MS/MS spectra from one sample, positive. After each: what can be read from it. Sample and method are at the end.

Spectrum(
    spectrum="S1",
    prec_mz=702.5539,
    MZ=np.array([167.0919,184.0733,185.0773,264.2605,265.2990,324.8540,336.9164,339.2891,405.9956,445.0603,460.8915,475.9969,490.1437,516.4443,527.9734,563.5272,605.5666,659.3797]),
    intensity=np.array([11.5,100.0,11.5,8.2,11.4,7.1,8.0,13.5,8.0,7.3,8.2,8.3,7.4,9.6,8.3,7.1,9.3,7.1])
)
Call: Best ion formula, uncertain: C38H77N3O6P+. Elutes at 7.3 min.

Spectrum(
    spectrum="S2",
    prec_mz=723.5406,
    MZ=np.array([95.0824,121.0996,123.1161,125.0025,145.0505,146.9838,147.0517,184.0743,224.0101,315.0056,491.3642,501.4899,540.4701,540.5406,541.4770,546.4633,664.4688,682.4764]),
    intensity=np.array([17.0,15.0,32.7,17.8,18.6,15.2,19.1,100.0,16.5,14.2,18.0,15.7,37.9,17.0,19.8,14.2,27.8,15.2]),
    ion=["","C9H13+","C9H15+","","","C4H4O4P+","","","C9H7NO4P+","","C30H52O3P+","","","","","","C38H67NO6P+ (C3H9N lost)",""]
)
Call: Best ion formula, uncertain: C41H76N2O6P+. Elutes at 8.2 min.

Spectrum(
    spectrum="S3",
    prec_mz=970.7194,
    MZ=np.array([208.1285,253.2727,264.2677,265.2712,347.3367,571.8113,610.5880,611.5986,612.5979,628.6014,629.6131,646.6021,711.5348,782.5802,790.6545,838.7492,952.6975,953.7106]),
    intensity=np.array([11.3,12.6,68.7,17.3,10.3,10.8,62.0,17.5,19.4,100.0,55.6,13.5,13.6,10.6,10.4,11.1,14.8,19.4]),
    ion=["","","C18H34N+","","","","C42H76NO+","C39H79O4+","","C42H78NO2+","","","C41H75O9+","C44H80NO10+","C48H88NO7+","C51H100NO7+","C54H98NO12+ (H2O lost)",""]
)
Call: Tentatively the lipid Hex2Cer 42:3;O2 (C54H99NO13, [M+H]+). Elutes at 8.8 min.

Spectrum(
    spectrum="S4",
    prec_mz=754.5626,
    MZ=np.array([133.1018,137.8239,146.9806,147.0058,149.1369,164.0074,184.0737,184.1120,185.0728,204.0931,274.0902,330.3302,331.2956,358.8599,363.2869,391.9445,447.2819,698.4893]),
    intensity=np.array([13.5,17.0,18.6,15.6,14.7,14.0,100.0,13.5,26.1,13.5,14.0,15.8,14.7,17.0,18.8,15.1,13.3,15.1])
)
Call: Small ions: 133.1018 C10H13+. Elutes at 8.9 min.

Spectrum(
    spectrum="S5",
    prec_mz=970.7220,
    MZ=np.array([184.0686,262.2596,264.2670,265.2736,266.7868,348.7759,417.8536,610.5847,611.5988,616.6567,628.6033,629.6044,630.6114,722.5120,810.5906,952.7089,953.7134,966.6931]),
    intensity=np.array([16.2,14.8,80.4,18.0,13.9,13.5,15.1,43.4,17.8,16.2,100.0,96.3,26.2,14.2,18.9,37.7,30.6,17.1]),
    ion=["","","C18H34N+","","","","","C42H76NO+","C39H79O4+","","C42H78NO2+","C39H81O5+","C42H80NO2+","C41H72NO9+","C42H84NO13+","C54H98NO12+ (H2O lost)","",""]
)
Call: Ion C54H100NO13+, likely [M+H]+ of C54H99NO13; structure open. Class: Sphingolipids. Elutes at 9.3 min.

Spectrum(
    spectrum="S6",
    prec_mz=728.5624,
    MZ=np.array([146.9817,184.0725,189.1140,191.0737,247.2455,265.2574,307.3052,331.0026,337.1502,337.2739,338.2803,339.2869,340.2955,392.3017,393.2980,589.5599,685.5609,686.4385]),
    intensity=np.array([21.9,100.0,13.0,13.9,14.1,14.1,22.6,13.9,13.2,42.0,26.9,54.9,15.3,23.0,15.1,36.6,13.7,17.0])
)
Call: Best ion formula, uncertain: C41H79NO7P+. This scan alone may not settle the call. Elutes at 9.4 min.

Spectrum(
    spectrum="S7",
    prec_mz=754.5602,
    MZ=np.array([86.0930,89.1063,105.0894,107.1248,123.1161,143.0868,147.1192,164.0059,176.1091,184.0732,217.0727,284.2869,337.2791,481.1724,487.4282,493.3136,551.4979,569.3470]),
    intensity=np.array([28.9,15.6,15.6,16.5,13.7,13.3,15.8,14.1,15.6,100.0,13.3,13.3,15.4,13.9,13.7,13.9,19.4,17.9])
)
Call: Small ions: 105.0894 C5H13O2+, 89.1063 C4H13N2+. Elutes at 9.4 min.

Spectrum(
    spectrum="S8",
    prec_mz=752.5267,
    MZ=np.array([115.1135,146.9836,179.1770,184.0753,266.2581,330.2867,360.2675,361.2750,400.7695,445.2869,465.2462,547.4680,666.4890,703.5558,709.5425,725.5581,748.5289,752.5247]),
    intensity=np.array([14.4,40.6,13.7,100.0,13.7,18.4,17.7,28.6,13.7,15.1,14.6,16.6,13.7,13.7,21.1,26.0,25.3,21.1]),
    ion=["","C4H4O4P+","","","","","","","","","","","","","","","","precursor"]
)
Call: Best ion formula, uncertain: C40H76NNaO8P+. Another ion of the same compound would help confirm this. Elutes at 9.7 min.

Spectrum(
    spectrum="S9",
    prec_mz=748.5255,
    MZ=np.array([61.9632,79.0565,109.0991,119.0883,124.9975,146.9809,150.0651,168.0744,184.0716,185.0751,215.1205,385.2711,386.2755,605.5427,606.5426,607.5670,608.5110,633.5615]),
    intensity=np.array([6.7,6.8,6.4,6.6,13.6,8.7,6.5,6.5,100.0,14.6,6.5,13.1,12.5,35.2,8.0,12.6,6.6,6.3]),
    ion=["","","","","","","","","","","","","","","C38H72NO4+","","C37H71NO3P+",""]
)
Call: Best ion formula, uncertain: C43H75NO7P+. Class: Glycerophospholipids. Elutes at 10.2 min.

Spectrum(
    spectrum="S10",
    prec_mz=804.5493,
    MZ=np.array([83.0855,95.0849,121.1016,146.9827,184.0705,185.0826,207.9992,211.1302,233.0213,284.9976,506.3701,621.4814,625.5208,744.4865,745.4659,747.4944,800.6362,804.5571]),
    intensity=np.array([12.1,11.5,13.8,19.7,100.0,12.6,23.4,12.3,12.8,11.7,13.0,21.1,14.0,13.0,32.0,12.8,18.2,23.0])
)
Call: Best ion formula, uncertain: C46H79NO8P+. This scan alone may not settle the call. Elutes at 10.6 min.

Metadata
Acquired on: maXis
Sample: run type: blank
Data set: 3D WinCF Tubes
MassIVE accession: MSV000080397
